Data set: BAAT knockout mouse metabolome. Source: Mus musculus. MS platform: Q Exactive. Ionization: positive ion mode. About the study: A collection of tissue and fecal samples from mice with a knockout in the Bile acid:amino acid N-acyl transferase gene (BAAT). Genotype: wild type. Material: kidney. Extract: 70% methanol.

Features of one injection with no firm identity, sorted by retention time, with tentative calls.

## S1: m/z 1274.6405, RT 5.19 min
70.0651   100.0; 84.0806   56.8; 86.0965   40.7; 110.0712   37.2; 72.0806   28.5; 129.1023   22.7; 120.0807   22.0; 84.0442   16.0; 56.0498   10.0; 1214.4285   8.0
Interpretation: Fragments with one fitting formula: 129.1023 C6H13N2O+, 120.0807 C8H10N+, 110.0712 C5H8N3+, 86.0965 C5H12N+, 84.0806 C5H10N+, 84.0442 C4H6NO+, 72.0806 C4H10N+, 70.0651 C4H8N+, 56.0498 C3H6N+. Formula: undetermined. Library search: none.

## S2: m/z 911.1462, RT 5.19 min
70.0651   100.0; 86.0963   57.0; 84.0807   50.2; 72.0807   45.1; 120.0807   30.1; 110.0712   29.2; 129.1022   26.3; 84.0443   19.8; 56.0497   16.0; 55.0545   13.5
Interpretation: Fragments with one fitting formula: 129.1022 C6H13N2O+, 120.0807 C8H10N+, 110.0712 C5H8N3+, 86.0963 C5H12N+, 84.0807 C5H10N+, 84.0443 C4H6NO+, 72.0807 C4H10N+, 70.0651 C4H8N+, 56.0497 C3H6N+, 55.0545 C4H7+. Formula: undetermined. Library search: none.

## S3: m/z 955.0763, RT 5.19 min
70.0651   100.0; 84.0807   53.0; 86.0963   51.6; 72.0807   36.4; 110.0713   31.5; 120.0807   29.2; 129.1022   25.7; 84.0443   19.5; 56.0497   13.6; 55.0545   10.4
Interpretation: Fragments with one fitting formula: 129.1022 C6H13N2O+, 120.0807 C8H10N+, 110.0713 C5H8N3+, 86.0963 C5H12N+, 84.0807 C5H10N+, 84.0443 C4H6NO+, 72.0807 C4H10N+, 70.0651 C4H8N+, 56.0497 C3H6N+, 55.0545 C4H7+. Formula: undetermined. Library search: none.

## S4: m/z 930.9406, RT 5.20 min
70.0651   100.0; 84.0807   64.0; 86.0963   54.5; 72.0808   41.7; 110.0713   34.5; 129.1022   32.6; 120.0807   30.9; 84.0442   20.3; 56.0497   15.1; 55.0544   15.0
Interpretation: Fragments with one fitting formula: 129.1022 C6H13N2O+, 120.0807 C8H10N+, 110.0713 C5H8N3+, 86.0963 C5H12N+, 84.0807 C5H10N+, 84.0442 C4H6NO+, 72.0808 C4H10N+, 70.0651 C4H8N+, 56.0497 C3H6N+, 55.0544 C4H7+. Formula: undetermined. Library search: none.

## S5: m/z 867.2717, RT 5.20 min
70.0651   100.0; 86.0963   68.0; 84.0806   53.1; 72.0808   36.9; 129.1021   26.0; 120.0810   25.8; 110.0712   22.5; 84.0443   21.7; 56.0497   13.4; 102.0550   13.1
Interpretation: Fragments with one fitting formula: 129.1021 C6H13N2O+, 120.0810 C8H10N+, 110.0712 C5H8N3+, 102.0550 C4H8NO2+, 86.0963 C5H12N+, 84.0806 C5H10N+, 84.0443 C4H6NO+, 72.0808 C4H10N+, 70.0651 C4H8N+, 56.0497 C3H6N+. Formula: undetermined. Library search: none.

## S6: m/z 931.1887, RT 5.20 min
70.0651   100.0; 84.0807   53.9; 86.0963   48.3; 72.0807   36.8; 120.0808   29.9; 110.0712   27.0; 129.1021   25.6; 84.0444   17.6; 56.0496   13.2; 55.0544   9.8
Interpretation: Fragments with one fitting formula: 129.1021 C6H13N2O+, 120.0808 C8H10N+, 110.0712 C5H8N3+, 86.0963 C5H12N+, 84.0807 C5H10N+, 84.0444 C4H6NO+, 72.0807 C4H10N+, 70.0651 C4H8N+, 56.0496 C3H6N+, 55.0544 C4H7+. Formula: undetermined. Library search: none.

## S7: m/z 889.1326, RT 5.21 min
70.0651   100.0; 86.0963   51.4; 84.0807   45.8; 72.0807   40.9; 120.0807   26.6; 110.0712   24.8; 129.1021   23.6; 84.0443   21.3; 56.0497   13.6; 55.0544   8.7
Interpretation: Fragments with one fitting formula: 129.1021 C6H13N2O+, 120.0807 C8H10N+, 110.0712 C5H8N3+, 86.0963 C5H12N+, 84.0807 C5H10N+, 84.0443 C4H6NO+, 72.0807 C4H10N+, 70.0651 C4H8N+, 56.0497 C3H6N+, 55.0544 C4H7+. Formula: undetermined. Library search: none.

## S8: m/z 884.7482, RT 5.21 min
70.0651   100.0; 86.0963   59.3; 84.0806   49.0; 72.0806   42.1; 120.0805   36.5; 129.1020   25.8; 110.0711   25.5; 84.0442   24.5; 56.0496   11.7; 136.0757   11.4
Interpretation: Fragments with one fitting formula: 136.0757 C8H10NO+, 129.1020 C6H13N2O+, 120.0805 C8H10N+, 110.0711 C5H8N3+, 86.0963 C5H12N+, 84.0806 C5H10N+, 84.0442 C4H6NO+, 72.0806 C4H10N+, 70.0651 C4H8N+, 56.0496 C3H6N+. Formula: undetermined. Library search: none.

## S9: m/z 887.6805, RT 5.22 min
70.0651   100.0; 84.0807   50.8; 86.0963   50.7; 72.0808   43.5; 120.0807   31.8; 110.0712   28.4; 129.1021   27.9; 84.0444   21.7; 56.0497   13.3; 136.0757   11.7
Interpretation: Fragments with one fitting formula: 136.0757 C8H10NO+, 129.1021 C6H13N2O+, 120.0807 C8H10N+, 110.0712 C5H8N3+, 86.0963 C5H12N+, 84.0807 C5H10N+, 84.0444 C4H6NO+, 72.0808 C4H10N+, 70.0651 C4H8N+, 56.0497 C3H6N+. Formula: undetermined. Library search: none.

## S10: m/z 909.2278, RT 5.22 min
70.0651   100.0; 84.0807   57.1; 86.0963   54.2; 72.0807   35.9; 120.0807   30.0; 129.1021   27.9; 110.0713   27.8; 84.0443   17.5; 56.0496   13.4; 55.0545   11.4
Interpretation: Fragments with one fitting formula: 129.1021 C6H13N2O+, 120.0807 C8H10N+, 110.0713 C5H8N3+, 86.0963 C5H12N+, 84.0807 C5H10N+, 84.0443 C4H6NO+, 72.0807 C4H10N+, 70.0651 C4H8N+, 56.0496 C3H6N+, 55.0545 C4H7+. Formula: undetermined. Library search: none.

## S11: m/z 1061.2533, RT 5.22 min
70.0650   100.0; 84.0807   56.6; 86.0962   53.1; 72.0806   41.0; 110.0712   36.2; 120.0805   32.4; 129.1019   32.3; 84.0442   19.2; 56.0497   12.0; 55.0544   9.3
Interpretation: Fragments with one fitting formula: 129.1019 C6H13N2O+, 120.0805 C8H10N+, 110.0712 C5H8N3+, 86.0962 C5H12N+, 84.0807 C5H10N+, 84.0442 C4H6NO+, 72.0806 C4H10N+, 70.0650 C4H8N+, 56.0497 C3H6N+, 55.0544 C4H7+. Formula: undetermined. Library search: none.

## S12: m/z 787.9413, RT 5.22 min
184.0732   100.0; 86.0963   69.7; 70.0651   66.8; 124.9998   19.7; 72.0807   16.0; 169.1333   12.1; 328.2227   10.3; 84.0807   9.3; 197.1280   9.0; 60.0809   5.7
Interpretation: Fragments with one fitting formula: 169.1333 C9H17N2O+, 86.0963 C5H12N+, 84.0807 C5H10N+, 72.0807 C4H10N+, 70.0651 C4H8N+, 60.0809 C3H10N+. Formula: undetermined. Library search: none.

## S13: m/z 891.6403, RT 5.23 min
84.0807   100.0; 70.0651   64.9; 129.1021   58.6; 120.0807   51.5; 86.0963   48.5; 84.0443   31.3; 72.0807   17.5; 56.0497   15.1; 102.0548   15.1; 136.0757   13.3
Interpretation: Fragments with one fitting formula: 136.0757 C8H10NO+, 129.1021 C6H13N2O+, 120.0807 C8H10N+, 102.0548 C4H8NO2+, 86.0963 C5H12N+, 84.0807 C5H10N+, 84.0443 C4H6NO+, 72.0807 C4H10N+, 70.0651 C4H8N+, 56.0497 C3H6N+. Formula: undetermined. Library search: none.

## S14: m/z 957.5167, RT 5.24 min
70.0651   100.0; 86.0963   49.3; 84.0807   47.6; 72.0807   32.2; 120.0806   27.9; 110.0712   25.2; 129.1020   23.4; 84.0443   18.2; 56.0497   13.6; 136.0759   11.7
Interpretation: Fragments with one fitting formula: 136.0759 C8H10NO+, 129.1020 C6H13N2O+, 120.0806 C8H10N+, 110.0712 C5H8N3+, 86.0963 C5H12N+, 84.0807 C5H10N+, 84.0443 C4H6NO+, 72.0807 C4H10N+, 70.0651 C4H8N+, 56.0497 C3H6N+. Formula: undetermined. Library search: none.

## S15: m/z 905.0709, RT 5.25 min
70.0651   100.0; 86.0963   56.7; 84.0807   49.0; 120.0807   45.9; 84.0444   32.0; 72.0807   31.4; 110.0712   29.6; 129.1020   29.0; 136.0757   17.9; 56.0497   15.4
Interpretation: Fragments with one fitting formula: 136.0757 C8H10NO+, 129.1020 C6H13N2O+, 120.0807 C8H10N+, 110.0712 C5H8N3+, 86.0963 C5H12N+, 84.0807 C5H10N+, 84.0444 C4H6NO+, 72.0807 C4H10N+, 70.0651 C4H8N+, 56.0497 C3H6N+. Formula: undetermined. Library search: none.

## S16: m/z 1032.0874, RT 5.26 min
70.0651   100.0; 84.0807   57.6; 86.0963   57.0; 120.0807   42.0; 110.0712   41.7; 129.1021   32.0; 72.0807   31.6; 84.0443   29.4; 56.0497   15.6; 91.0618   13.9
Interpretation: Fragments with one fitting formula: 129.1021 C6H13N2O+, 120.0807 C8H10N+, 110.0712 C5H8N3+, 86.0963 C5H12N+, 84.0807 C5H10N+, 84.0443 C4H6NO+, 72.0807 C4H10N+, 70.0651 C4H8N+, 56.0497 C3H6N+. Formula: undetermined. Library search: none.

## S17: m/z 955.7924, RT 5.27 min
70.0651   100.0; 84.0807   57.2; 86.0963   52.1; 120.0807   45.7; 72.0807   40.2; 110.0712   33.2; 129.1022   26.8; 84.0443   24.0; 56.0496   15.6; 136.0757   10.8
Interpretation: Fragments with one fitting formula: 136.0757 C8H10NO+, 129.1022 C6H13N2O+, 120.0807 C8H10N+, 110.0712 C5H8N3+, 86.0963 C5H12N+, 84.0807 C5H10N+, 84.0443 C4H6NO+, 72.0807 C4H10N+, 70.0651 C4H8N+, 56.0496 C3H6N+. Formula: undetermined. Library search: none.

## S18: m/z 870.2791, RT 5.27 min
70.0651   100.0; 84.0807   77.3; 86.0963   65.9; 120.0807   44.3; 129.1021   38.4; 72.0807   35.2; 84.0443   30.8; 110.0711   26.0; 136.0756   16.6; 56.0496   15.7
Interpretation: Fragments with one fitting formula: 136.0756 C8H10NO+, 129.1021 C6H13N2O+, 120.0807 C8H10N+, 110.0711 C5H8N3+, 86.0963 C5H12N+, 84.0807 C5H10N+, 84.0443 C4H6NO+, 72.0807 C4H10N+, 70.0651 C4H8N+, 56.0496 C3H6N+. Formula: undetermined. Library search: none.

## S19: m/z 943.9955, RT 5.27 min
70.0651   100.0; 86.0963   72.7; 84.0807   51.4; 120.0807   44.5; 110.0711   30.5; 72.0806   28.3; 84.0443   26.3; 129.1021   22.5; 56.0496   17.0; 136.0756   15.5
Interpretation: Fragments with one fitting formula: 136.0756 C8H10NO+, 129.1021 C6H13N2O+, 120.0807 C8H10N+, 110.0711 C5H8N3+, 86.0963 C5H12N+, 84.0807 C5H10N+, 84.0443 C4H6NO+, 72.0806 C4H10N+, 70.0651 C4H8N+, 56.0496 C3H6N+. Formula: undetermined. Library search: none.

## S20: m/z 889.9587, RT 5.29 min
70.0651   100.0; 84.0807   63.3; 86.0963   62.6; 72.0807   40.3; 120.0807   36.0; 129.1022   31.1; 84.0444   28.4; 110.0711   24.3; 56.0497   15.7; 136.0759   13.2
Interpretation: Fragments with one fitting formula: 136.0759 C8H10NO+, 129.1022 C6H13N2O+, 120.0807 C8H10N+, 110.0711 C5H8N3+, 86.0963 C5H12N+, 84.0807 C5H10N+, 84.0444 C4H6NO+, 72.0807 C4H10N+, 70.0651 C4H8N+, 56.0497 C3H6N+. Formula: undetermined. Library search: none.

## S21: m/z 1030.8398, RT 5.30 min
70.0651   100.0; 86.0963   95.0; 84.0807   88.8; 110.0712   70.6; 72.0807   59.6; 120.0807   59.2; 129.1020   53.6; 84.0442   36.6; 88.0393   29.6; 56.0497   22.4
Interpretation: Fragments with one fitting formula: 129.1020 C6H13N2O+, 120.0807 C8H10N+, 110.0712 C5H8N3+, 88.0393 C3H6NO2+, 86.0963 C5H12N+, 84.0807 C5H10N+, 84.0442 C4H6NO+, 72.0807 C4H10N+, 70.0651 C4H8N+, 56.0497 C3H6N+. Formula: undetermined. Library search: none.

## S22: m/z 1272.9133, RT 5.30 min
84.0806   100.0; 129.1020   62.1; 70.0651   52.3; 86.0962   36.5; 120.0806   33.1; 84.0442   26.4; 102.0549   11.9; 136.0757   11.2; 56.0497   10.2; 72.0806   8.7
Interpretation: Fragments with one fitting formula: 136.0757 C8H10NO+, 129.1020 C6H13N2O+, 120.0806 C8H10N+, 102.0549 C4H8NO2+, 86.0962 C5H12N+, 84.0806 C5H10N+, 84.0442 C4H6NO+, 72.0806 C4H10N+, 70.0651 C4H8N+, 56.0497 C3H6N+. Formula: undetermined. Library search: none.

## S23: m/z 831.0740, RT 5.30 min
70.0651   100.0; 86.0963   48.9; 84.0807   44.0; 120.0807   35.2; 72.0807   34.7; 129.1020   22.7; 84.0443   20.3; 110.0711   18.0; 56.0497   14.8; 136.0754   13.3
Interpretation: Fragments with one fitting formula: 136.0754 C8H10NO+, 129.1020 C6H13N2O+, 120.0807 C8H10N+, 110.0711 C5H8N3+, 86.0963 C5H12N+, 84.0807 C5H10N+, 84.0443 C4H6NO+, 72.0807 C4H10N+, 70.0651 C4H8N+, 56.0497 C3H6N+. Formula: undetermined. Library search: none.

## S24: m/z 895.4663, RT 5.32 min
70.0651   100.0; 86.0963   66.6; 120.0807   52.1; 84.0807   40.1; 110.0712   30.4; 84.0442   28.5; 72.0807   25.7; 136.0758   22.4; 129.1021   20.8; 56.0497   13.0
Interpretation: Fragments with one fitting formula: 136.0758 C8H10NO+, 129.1021 C6H13N2O+, 120.0807 C8H10N+, 110.0712 C5H8N3+, 86.0963 C5H12N+, 84.0807 C5H10N+, 84.0442 C4H6NO+, 72.0807 C4H10N+, 70.0651 C4H8N+, 56.0497 C3H6N+. Formula: undetermined. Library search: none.

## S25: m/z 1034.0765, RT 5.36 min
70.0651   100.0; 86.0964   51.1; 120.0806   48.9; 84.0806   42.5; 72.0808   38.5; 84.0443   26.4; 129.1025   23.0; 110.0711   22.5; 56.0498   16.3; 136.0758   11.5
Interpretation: Fragments with one fitting formula: 136.0758 C8H10NO+, 129.1025 C6H13N2O+, 120.0806 C8H10N+, 110.0711 C5H8N3+, 86.0964 C5H12N+, 84.0806 C5H10N+, 84.0443 C4H6NO+, 72.0808 C4H10N+, 70.0651 C4H8N+, 56.0498 C3H6N+. Formula: undetermined. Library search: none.

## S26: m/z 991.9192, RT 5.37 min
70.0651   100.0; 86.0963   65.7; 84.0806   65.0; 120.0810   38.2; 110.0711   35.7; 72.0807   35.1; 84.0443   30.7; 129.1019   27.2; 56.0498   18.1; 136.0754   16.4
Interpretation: Fragments with one fitting formula: 136.0754 C8H10NO+, 129.1019 C6H13N2O+, 120.0810 C8H10N+, 110.0711 C5H8N3+, 86.0963 C5H12N+, 84.0806 C5H10N+, 84.0443 C4H6NO+, 72.0807 C4H10N+, 70.0651 C4H8N+, 56.0498 C3H6N+. Formula: undetermined. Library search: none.

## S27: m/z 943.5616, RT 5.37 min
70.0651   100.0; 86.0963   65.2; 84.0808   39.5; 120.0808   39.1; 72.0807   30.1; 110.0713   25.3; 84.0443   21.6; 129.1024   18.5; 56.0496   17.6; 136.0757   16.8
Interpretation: Fragments with one fitting formula: 136.0757 C8H10NO+, 129.1024 C6H13N2O+, 120.0808 C8H10N+, 110.0713 C5H8N3+, 86.0963 C5H12N+, 84.0808 C5H10N+, 84.0443 C4H6NO+, 72.0807 C4H10N+, 70.0651 C4H8N+, 56.0496 C3H6N+. Formula: undetermined. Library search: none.

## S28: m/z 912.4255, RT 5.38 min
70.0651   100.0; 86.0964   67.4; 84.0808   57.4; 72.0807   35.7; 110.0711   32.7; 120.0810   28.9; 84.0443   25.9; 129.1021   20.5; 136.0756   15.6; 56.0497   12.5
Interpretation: Fragments with one fitting formula: 136.0756 C8H10NO+, 129.1021 C6H13N2O+, 120.0810 C8H10N+, 110.0711 C5H8N3+, 86.0964 C5H12N+, 84.0808 C5H10N+, 84.0443 C4H6NO+, 72.0807 C4H10N+, 70.0651 C4H8N+, 56.0497 C3H6N+. Formula: undetermined. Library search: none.

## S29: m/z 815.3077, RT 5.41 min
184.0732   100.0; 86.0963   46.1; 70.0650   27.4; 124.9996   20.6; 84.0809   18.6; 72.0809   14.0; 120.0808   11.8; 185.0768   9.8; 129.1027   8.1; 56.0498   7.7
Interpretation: Fragments with one fitting formula: 129.1027 C6H13N2O+, 120.0808 C8H10N+, 86.0963 C5H12N+, 84.0809 C5H10N+, 72.0809 C4H10N+, 70.0650 C4H8N+, 56.0498 C3H6N+. Formula: undetermined. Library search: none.

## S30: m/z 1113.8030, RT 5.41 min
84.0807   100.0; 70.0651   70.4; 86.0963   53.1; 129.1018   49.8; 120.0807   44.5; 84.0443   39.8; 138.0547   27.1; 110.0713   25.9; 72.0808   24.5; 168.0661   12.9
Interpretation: Fragments with one fitting formula: 138.0547 C7H8NO2+, 129.1018 C6H13N2O+, 120.0807 C8H10N+, 110.0713 C5H8N3+, 86.0963 C5H12N+, 84.0807 C5H10N+, 84.0443 C4H6NO+, 72.0808 C4H10N+, 70.0651 C4H8N+. Formula: undetermined. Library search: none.

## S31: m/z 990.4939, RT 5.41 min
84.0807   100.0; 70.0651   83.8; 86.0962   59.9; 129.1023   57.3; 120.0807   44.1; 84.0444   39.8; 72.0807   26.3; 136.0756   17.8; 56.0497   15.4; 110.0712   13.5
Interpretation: Ion formula probably C48H80NO16S2+. Another ion of the same compound would help confirm this.
Peak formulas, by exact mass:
  m/z 136.0756 C8H10NO+
  m/z 120.0807 C8H10N+
  m/z 86.0962 C5H12N+
  m/z 84.0807 C5H10N+
  m/z 84.0444 C4H6NO+
  m/z 72.0807 C4H10N+
  m/z 70.0651 C4H8N+
  m/z 56.0497 C3H6N+

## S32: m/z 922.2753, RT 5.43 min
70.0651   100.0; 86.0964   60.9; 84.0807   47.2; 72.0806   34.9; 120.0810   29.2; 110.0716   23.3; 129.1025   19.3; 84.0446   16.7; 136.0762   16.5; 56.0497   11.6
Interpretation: Fragments with one fitting formula: 136.0762 C8H10NO+, 129.1025 C6H13N2O+, 120.0810 C8H10N+, 86.0964 C5H12N+, 84.0807 C5H10N+, 84.0446 C4H6NO+, 72.0806 C4H10N+, 70.0651 C4H8N+, 56.0497 C3H6N+. Formula: undetermined. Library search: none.

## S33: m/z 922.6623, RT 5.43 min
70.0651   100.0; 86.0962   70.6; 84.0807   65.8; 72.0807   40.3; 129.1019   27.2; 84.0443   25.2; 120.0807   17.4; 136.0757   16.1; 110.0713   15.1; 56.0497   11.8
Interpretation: Fragments with one fitting formula: 136.0757 C8H10NO+, 129.1019 C6H13N2O+, 120.0807 C8H10N+, 110.0713 C5H8N3+, 86.0962 C5H12N+, 84.0807 C5H10N+, 84.0443 C4H6NO+, 72.0807 C4H10N+, 70.0651 C4H8N+, 56.0497 C3H6N+. Formula: undetermined. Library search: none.

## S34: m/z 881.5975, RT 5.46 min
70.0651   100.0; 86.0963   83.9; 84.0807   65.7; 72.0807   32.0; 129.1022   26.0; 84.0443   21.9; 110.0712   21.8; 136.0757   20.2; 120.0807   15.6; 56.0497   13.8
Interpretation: Fragments with one fitting formula: 136.0757 C8H10NO+, 129.1022 C6H13N2O+, 120.0807 C8H10N+, 110.0712 C5H8N3+, 86.0963 C5H12N+, 84.0807 C5H10N+, 84.0443 C4H6NO+, 72.0807 C4H10N+, 70.0651 C4H8N+, 56.0497 C3H6N+. Formula: undetermined. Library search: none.
